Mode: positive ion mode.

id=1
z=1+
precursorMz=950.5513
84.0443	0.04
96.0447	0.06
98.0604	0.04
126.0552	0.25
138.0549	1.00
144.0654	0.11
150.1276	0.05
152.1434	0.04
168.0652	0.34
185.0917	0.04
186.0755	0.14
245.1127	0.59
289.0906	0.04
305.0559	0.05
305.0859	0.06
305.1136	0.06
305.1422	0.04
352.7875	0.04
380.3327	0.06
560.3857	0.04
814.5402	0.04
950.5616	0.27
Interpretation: Small ions: 144.0654 C6H10NO3+, 138.0549 C7H8NO2+, 126.0552 C6H8NO2+. Retention time: 4.2 min.

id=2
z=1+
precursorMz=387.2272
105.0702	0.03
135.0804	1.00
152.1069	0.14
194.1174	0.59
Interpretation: Ion formula probably C22H31N2O4+. Estimated probability 0.83. Retention time: 4.2 min.

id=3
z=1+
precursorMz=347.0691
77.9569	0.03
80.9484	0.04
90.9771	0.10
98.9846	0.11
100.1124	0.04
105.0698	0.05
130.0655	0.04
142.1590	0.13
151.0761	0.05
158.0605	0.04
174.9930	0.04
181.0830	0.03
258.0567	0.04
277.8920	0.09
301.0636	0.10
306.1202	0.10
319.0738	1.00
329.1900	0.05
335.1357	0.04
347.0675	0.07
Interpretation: Neutral losses: CO to 319.0738, CH2O2 to 301.0636. Small ions: 142.1590 C9H20N+. Retention time: 4.2 min.

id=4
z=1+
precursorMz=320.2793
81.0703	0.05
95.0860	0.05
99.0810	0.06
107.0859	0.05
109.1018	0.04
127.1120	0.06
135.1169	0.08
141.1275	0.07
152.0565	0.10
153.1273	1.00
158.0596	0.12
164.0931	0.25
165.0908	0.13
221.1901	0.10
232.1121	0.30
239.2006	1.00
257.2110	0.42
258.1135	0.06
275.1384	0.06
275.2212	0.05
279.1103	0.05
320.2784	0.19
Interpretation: Fragment formulas: 257.2110 C15H29O3+, 239.2006 C15H27O2+, 153.1273 C10H17O+. Ion formula probably C17H38NO4+. Estimated probability 0.80. Retention time: 4.5 min.

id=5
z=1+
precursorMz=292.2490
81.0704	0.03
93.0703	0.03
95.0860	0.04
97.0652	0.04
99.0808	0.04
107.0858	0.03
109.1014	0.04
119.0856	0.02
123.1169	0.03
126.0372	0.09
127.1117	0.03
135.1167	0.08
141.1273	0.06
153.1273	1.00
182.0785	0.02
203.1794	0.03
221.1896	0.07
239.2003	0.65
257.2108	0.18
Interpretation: Ranked ion formulas (unconfirmed): C15H34NO4+ (score 0.55, explains 90%). The first would be C15H30O4 as [M+NH4]+. If C15H34NO4+: peaks explained: 257.2108 C15H29O3+, 239.2003 C15H27O2+, 153.1273 C10H17O+. Retention time: 4.5 min.

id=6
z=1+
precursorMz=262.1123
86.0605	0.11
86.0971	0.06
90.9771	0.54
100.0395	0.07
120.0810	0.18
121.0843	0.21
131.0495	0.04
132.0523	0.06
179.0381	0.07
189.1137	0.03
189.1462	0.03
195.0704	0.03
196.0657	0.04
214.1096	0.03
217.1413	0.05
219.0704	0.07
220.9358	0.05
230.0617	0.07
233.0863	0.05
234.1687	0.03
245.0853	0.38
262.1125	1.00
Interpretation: Neutral losses: NH3 to 245.0853. C12H16N5S+; most likely C12H15N5S as [M+H]+. No structure assigned. Retention time: 4.5 min.

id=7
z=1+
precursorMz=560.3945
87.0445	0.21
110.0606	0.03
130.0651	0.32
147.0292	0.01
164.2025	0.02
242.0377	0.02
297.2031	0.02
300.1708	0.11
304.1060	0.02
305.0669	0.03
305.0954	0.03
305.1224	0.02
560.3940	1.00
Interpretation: Small ions: 130.0651 C9H8N+, 110.0606 C6H8NO+, 87.0445 C4H7O2+. Commonly read as 130.0651 (indole methylene), though other structures fit. Retention time: 4.5 min.

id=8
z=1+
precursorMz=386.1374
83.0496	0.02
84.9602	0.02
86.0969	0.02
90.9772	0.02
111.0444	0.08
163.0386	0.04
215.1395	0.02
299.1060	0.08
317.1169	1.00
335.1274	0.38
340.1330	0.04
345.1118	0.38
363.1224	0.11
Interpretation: Small ions: 111.0444 C6H7O2+. Ranked ion formulas (unconfirmed): C16H24N3O6S+ (score 0.71, explains 83%); C24H20NO4+ (score 0.20, explains 74%). The first would be C16H23N3O6S as [M+H]+. Retention time: 4.6 min.

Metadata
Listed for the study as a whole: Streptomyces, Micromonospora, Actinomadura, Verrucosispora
MS platform: Q Exactive
Sample metadata: medium: medium A1; time: 7 days; extract: ethyl acetate; method: Q Exactive, C18, positive mode; material: bacterial culture crude extract; strain: PTE-021
Study: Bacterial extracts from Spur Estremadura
